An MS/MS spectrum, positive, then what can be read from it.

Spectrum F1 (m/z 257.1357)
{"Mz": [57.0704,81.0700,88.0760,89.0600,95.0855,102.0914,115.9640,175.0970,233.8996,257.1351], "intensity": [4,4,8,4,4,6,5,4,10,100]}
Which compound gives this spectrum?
Ion formula probably C11H22NaO5+. Retention time: 566 s.

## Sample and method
MS platform: Q Exactive
Sample: method: C18 positive ESI Q Exactive Plus; run type: standard
Study: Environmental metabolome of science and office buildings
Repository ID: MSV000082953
